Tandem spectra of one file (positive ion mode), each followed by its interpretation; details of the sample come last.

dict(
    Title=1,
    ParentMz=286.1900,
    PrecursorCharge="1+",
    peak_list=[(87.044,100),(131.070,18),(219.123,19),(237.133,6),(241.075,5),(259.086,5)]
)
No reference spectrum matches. Formula: undetermined. Retention time: 69 s.

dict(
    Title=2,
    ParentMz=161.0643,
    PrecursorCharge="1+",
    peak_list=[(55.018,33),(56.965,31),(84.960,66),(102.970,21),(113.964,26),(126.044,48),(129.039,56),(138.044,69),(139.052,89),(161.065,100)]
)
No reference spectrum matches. Formula: undetermined. Precursor loses CH4O to 129.039. Low-mass fragments fit 55.018 C3H3O+. Retention time: 93 s.

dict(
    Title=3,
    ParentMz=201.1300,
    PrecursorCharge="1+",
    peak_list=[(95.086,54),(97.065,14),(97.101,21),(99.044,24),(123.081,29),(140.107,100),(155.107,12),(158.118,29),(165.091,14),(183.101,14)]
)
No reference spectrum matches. Formula: undetermined. Low-mass fragments fit 97.101 C7H13+, 97.065 C6H9O+, 95.086 C7H11+. Retention time: 103 s.

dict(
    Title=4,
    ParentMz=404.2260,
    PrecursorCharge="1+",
    peak_list=[(85.029,56,"C4H5O2+"),(87.044,41,"C4H7O2+"),(89.060,9,"C4H9O2+"),(109.101,9,"C8H13+"),(123.117,100,"C9H15+"),(147.117,12,"C11H15+"),(149.096,7,"C10H13O+"),(189.128,22,"C13H17O+"),(207.138,62,"C13H19O2+"),(225.149,10,"C13H21O3+")]
)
[M+NH4]+ of C19H30O8; a weak lead is CC(=O)C=C(O)C1=C(C)CC(OC2OC(CO)C(O)C(O)C2O)CC1(C)C or something close to it. Likely class: Prenol lipids. Retention time: 114 s.
Chance of each structure for C19H30O8 [M+NH4]+: CC(=O)C=C(O)C1=C(C)CC(OC2OC(CO)C(O)C(O)C2O)CC1(C)C: 0.30; CC(=O)C=CC12OC1(C)CC(OC1OC(CO)C(O)C(O)C1O)CC2(C)C: 0.05; Citroside A, CC(=O)C=C=C1C(C)(C)CC(O)CC1(C)OC1OC(CO)C(O)C(O)C1O: 0.04; not listed: 0.61

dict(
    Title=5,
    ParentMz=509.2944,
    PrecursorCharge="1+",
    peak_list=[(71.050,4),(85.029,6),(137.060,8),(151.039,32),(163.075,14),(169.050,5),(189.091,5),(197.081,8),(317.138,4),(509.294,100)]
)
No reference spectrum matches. Formula: undetermined. Low-mass fragments fit 85.029 C4H5O2+, 71.050 C4H7O+. Retention time: 154 s.

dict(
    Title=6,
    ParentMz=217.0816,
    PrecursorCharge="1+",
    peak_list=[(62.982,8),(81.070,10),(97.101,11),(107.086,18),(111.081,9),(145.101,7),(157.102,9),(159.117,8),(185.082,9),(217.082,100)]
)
Tentative composition C8H13N2O5+. This spectrum alone may not be enough to confirm it. Retention time: 207 s.

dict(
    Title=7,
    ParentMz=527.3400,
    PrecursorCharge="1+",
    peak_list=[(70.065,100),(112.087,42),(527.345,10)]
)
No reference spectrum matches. Formula: undetermined. Low-mass fragments fit 112.087 C5H10N3+, 70.065 C4H8N+. Often a marker: 70.065 (proline immonium); isomers are possible. Retention time: 215 s.

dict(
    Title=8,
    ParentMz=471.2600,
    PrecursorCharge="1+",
    peak_list=[(89.060,10,"C4H9O2+"),(95.086,10,"C7H11+"),(99.044,11,"C5H7O2+"),(107.086,11,"C8H11+"),(123.080,10,"C8H11O+"),(125.096,15),(153.091,10,"C9H13O2+"),(183.102,10,"C10H15O3+"),(397.183,13),(471.257,100,"C24H39O9+ (precursor)")]
)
Tentative composition C24H39O9+. This scan alone may not settle the call. Retention time: 222 s.

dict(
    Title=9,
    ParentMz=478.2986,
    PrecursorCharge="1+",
    peak_list=[(97.101,37,"C7H13+"),(125.096,63),(135.117,44,"C10H15+"),(189.112,42,"C9H17O4+"),(217.144,47,"C11H21O4+"),(227.128,87,"C12H19O4+"),(245.138,34,"C12H21O5+"),(255.159,82,"C14H23O4+"),(337.273,100,"C21H37O3+"),(443.264,84,"C23H39O8+")]
)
Tentative composition C23H44NO9+. Retention time: 270 s.

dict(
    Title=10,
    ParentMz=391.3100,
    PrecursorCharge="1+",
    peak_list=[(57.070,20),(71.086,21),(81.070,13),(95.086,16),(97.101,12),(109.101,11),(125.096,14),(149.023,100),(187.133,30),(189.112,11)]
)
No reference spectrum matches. Formula: undetermined. Low-mass fragments fit 109.101 C8H13+, 97.101 C7H13+, 95.086 C7H11+, 81.070 C6H9+, 71.086 C5H11+, 57.070 C4H9+. Retention time: 288 s.

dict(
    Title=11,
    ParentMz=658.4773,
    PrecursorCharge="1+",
    peak_list=[(57.070,14,"C4H9+"),(71.086,17,"C5H11+"),(83.086,7,"C6H11+"),(85.101,17,"C6H13+"),(89.060,31,"C4H9O2+"),(95.086,5,"C7H11+"),(133.086,17,"C6H13O3+"),(177.113,5,"C8H17O4+"),(227.201,100,"C14H27O2+"),(228.204,5)]
)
Tentative composition C32H68NO12+. This scan alone may not settle the call. Retention time: 320 s.
Chance of each structure for C32H64O12 [M+NH4]+: CCCCCCCCCCCC(=O)OCCOCCOCCOCCOCCOCCOCCOCCOCCOCCO: 0.37; not listed: 0.63

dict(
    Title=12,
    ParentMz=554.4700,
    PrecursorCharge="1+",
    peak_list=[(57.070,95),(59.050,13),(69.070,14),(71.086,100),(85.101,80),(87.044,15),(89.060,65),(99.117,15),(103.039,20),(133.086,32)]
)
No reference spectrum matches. Formula: undetermined. Low-mass fragments fit 133.086 C6H13O3+, 103.039 C4H7O3+, 99.117 C7H15+, 89.060 C4H9O2+, 87.044 C4H7O2+, 85.101 C6H13+, 71.086 C5H11+, 69.070 C5H9+, 59.050 C3H7O+, 57.070 C4H9+. Often a marker: 133.086 (polyethylene glycol unit), 89.060 (polyethylene glycol unit); isomers are possible. Retention time: 338 s.

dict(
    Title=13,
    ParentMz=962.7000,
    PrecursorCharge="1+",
    peak_list=[(57.070,23,"C4H9+"),(59.050,12,"C3H7O+"),(71.086,22,"C5H11+"),(85.101,15,"C6H13+"),(87.044,16,"C4H7O2+"),(89.060,51,"C4H9O2+"),(133.086,24,"C6H13O3+"),(177.113,6,"C8H17O4+"),(311.294,100,"C20H39O2+"),(312.298,8)]
)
Ion C48H100NO17+, likely [M+NH4]+ of C48H96O17; structure open. Retention time: 357 s.
Chance of each structure for C48H96O17 [M+NH4]+: CCCCCCCCCCCCCCCCCC(=O)OCCOCCOCCOCCOCCOCCOCCOCCOCCOCCOCCOCCOCCOCCOCCO (in silico): 0.20; not listed: 0.80

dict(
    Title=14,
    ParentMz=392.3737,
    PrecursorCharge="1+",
    peak_list=[(57.070,87,"C4H9+"),(59.050,32,"C3H7O+"),(71.086,94,"C5H11+"),(85.101,57,"C6H13+"),(89.060,36),(117.091,13,"C6H13O2+"),(133.086,10),(149.024,100),(150.027,17),(151.097,20,"C6H15O4+")]
)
The ion is C22H50NO4+. Retention time: 360 s.

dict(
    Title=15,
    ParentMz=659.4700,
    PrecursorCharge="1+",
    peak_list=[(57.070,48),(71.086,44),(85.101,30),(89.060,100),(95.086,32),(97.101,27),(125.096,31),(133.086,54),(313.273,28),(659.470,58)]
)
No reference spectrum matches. Candidate ion formulas, none certain: C36H67O10+ (100% of fragment height). Low-mass fragments fit 133.086 C6H13O3+, 97.101 C7H13+, 95.086 C7H11+, 89.060 C4H9O2+, 85.101 C6H13+, 71.086 C5H11+, 57.070 C4H9+. Often a marker: 133.086 (polyethylene glycol unit), 89.060 (polyethylene glycol unit); isomers are possible. Retention time: 361 s.

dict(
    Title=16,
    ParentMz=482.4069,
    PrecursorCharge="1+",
    peak_list=[(57.070,21,"C4H9+"),(71.086,21,"C5H11+"),(85.029,20,"C4H5O2+"),(85.101,16,"C6H13+"),(89.060,100),(111.044,36,"C6H7O2+"),(133.086,67),(161.096,14,"C11H13O+"),(177.113,19),(283.175,49,"C12H27O7+")]
)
Ion C25H56NO7+, likely [M+NH4]+ of C25H52O7; structure open. Retention time: 381 s.
Chance of each structure for C25H52O7 [M+NH4]+: CCCCCCCCCCCCCOCCOCCOCCOCCOCCOCCO: 0.13; CCCCCCCCCCCC(C)OCCOCCOCCOCCOCCOCCO (in silico): 0.07; not listed: 0.80

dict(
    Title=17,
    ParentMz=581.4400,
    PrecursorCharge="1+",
    peak_list=[(57.071,8,"C4H9+"),(71.086,6,"C5H11+"),(81.070,8,"C6H9+"),(89.060,10),(95.086,4,"C7H11+"),(282.279,30),(283.264,7,"C18H35O2+"),(325.322,7),(343.331,7),(581.440,100,"C32H62NaO7+ (precursor)")]
)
Tentative composition C32H62NaO7+. Another ion of the same compound would help confirm this. Retention time: 394 s.

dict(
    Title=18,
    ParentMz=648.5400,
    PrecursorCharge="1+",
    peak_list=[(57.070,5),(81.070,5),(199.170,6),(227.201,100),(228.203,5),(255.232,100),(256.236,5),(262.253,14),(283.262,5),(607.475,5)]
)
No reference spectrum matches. Candidate ion formulas, none certain: C36H74NO8+ (85% of fragment height). Assuming C36H74NO8+: main product ions: 283.262 C18H35O2+, 262.253 C18H32N+, 255.232 C16H31O2+, 227.201 C14H27O2+, 199.170 C12H23O2+, 81.070 C6H9+, 57.070 C4H9+. Retention time: 418 s.

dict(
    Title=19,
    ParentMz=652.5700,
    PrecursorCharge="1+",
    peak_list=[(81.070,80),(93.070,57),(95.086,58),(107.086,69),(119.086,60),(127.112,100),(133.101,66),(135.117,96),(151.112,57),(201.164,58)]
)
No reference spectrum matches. Formula: undetermined. Low-mass fragments fit 151.112 C10H15O+, 135.117 C10H15+, 133.101 C10H13+, 127.112 C8H15O+, 119.086 C9H11+, 107.086 C8H11+, 95.086 C7H11+, 93.070 C7H9+, 81.070 C6H9+. Retention time: 418 s.

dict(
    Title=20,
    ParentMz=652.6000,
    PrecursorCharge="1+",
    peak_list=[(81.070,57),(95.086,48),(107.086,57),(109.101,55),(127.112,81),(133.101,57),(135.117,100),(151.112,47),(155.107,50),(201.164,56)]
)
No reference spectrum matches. Candidate ion formulas, none certain: C44H78NO2+ (96% of fragment height). Low-mass fragments fit 155.107 C9H15O2+, 151.112 C10H15O+, 135.117 C10H15+, 133.101 C10H13+, 127.112 C8H15O+, 109.101 C8H13+, 107.086 C8H11+, 95.086 C7H11+, 81.070 C6H9+. Retention time: 419 s.

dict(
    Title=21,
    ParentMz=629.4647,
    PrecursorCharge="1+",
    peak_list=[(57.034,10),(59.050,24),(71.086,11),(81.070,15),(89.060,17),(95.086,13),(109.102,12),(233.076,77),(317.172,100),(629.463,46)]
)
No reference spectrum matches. Formula: undetermined. Low-mass fragments fit 109.102 C8H13+, 95.086 C7H11+, 89.060 C4H9O2+, 81.070 C6H9+, 71.086 C5H11+, 59.050 C3H7O+, 57.034 C3H5O+. Often a marker: 89.060 (polyethylene glycol unit); isomers are possible. Retention time: 432 s.

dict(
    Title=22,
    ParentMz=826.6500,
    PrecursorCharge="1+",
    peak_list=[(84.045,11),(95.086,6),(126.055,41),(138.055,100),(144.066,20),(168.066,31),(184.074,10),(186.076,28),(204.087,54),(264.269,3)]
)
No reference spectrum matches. Formula: undetermined. Low-mass fragments fit 168.066 C8H10NO3+, 144.066 C6H10NO3+, 138.055 C7H8NO2+, 126.055 C6H8NO2+, 95.086 C7H11+, 84.045 C4H6NO+. Retention time: 439 s.

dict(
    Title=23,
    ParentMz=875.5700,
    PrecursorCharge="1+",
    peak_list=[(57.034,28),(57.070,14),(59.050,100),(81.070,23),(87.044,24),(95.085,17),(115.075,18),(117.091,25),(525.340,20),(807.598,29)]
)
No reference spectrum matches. Formula: undetermined. Low-mass fragments fit 117.091 C6H13O2+, 115.075 C6H11O2+, 95.085 C7H11+, 87.044 C4H7O2+, 81.070 C6H9+, 59.050 C3H7O+, 57.070 C4H9+, 57.034 C3H5O+. Retention time: 446 s.

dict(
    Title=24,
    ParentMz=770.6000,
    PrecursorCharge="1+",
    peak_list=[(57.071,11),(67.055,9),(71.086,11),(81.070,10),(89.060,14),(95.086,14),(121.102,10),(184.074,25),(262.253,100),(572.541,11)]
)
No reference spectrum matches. Formula: undetermined. Low-mass fragments fit 95.086 C7H11+, 89.060 C4H9O2+, 81.070 C6H9+, 71.086 C5H11+, 67.055 C5H7+, 57.071 C4H9+. Retention time: 453 s.

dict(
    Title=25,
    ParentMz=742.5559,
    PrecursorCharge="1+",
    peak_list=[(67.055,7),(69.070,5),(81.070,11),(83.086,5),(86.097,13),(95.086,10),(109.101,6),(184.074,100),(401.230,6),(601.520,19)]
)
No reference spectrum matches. Candidate ion formulas, none certain: C38H77N3NaO9+ (96% of fragment height). If right, neutral C38H77N3O9, [M+Na]+. Assuming C38H77N3NaO9+: main product ions: 109.101 C8H13+, 95.086 C7H11+, 86.097 C5H12N+, 83.086 C6H11+, 81.070 C6H9+, 69.070 C5H9+, 67.055 C5H7+. Retention time: 461 s.

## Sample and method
Sample origin: Homo sapiens
Instrument: Q Exactive
Preparation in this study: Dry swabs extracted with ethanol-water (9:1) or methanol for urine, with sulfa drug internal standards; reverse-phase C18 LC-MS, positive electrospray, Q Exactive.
Method: C18 positive ESI, Q Exactive
Clinical group: healthy
Material: nasal cavity
Extract: ethanol-water (9:1)
Title: Amerindians UrbanizationGradient
Repository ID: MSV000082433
